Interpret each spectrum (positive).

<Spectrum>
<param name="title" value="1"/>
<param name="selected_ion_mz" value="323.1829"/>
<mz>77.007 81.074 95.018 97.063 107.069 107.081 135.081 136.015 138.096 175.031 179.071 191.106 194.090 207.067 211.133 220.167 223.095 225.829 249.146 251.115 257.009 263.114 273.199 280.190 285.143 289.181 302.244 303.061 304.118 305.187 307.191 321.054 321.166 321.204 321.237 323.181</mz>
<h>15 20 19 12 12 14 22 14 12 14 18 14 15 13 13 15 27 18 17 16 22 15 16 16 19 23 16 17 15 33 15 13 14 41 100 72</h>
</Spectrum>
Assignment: Small ions: 107.069 C4H11O3+. Retention 6.0 min.

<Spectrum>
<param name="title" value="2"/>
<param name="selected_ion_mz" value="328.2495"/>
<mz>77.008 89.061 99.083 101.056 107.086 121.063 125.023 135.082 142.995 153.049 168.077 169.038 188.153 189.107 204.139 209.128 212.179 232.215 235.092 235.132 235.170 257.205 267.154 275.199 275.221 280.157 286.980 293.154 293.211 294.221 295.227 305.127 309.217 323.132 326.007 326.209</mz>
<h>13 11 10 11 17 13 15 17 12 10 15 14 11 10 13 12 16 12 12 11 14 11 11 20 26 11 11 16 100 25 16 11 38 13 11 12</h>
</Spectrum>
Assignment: Best ion formula, uncertain: C18H34NO4+. Retention 6.1 min.

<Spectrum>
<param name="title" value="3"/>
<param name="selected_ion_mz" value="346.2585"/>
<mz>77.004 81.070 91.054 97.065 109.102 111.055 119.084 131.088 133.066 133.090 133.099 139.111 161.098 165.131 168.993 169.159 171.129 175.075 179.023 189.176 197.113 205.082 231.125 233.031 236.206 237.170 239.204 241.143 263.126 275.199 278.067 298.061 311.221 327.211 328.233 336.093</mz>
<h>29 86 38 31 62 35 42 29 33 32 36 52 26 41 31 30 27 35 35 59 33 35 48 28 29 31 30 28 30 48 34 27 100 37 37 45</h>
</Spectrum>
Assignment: Ranked ion formulas (unconfirmed): C18H36NO5+ (score 0.41, explains 53%). Neutral losses: H2O + NH3 to 311.221. Small ions: 111.055 C5H7N2O+, 109.102 C8H13+, 91.054 C7H7+, 81.070 C6H9+. Retention 6.0 min.

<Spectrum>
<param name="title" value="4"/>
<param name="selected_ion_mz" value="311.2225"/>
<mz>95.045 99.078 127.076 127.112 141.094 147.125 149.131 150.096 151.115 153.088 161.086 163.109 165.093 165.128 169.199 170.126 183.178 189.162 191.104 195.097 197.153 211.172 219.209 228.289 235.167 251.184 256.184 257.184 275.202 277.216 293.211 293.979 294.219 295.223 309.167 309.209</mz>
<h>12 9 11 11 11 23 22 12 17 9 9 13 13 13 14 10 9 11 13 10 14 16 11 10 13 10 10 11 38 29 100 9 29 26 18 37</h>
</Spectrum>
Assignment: Ion C18H31O4+, likely [M+H]+ of C18H30O4; structure open. Retention 6.1 min.

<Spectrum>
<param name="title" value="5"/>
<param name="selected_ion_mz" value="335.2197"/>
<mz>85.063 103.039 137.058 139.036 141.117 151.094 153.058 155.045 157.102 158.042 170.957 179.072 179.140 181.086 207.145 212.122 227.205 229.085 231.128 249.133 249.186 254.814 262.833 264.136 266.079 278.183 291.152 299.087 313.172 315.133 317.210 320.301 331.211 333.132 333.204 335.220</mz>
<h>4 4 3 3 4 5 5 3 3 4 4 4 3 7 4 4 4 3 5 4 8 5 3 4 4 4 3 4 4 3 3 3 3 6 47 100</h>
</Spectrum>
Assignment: Best ion formula, uncertain: C20H31O4+. This scan alone may not settle the call. Retention 5.8 min.

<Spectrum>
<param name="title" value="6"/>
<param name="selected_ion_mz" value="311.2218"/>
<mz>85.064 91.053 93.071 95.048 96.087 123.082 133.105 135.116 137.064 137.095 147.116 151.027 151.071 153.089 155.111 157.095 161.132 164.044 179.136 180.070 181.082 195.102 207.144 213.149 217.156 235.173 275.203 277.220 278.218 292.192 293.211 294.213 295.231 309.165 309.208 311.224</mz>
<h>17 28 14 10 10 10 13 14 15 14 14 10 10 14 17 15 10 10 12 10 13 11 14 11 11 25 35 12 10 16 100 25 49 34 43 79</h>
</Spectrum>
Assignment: Best ion formula, uncertain: C18H31O4+. Retention 6.1 min.

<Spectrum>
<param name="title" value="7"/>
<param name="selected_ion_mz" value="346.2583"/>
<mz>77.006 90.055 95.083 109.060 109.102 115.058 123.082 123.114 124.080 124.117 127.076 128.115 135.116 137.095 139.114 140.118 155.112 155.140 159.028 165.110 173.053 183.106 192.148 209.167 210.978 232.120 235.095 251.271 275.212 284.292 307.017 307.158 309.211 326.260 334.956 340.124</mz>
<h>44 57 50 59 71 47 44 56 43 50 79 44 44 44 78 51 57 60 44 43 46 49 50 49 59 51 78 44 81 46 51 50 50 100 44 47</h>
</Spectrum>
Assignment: Best ion formula, uncertain: C18H36NO5+. Much of the strong signal is not assigned to this ion. Retention 6.1 min.

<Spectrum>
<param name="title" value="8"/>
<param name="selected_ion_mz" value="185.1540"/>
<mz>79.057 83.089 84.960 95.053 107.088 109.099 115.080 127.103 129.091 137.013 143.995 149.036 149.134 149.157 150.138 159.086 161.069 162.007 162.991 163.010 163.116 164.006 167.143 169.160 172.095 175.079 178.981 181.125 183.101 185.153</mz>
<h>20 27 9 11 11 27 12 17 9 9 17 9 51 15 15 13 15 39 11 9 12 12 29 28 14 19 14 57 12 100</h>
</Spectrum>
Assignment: Ion C11H21O2+, likely [M+H]+ of C11H20O2; structure open. Much of the strong signal is not assigned to this ion. Retention 6.0 min.

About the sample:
Mass spectrometer: maXis
Study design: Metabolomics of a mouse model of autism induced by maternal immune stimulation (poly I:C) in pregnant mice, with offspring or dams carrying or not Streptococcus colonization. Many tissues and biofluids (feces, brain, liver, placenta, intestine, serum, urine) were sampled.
Run details: run type: blank
Study: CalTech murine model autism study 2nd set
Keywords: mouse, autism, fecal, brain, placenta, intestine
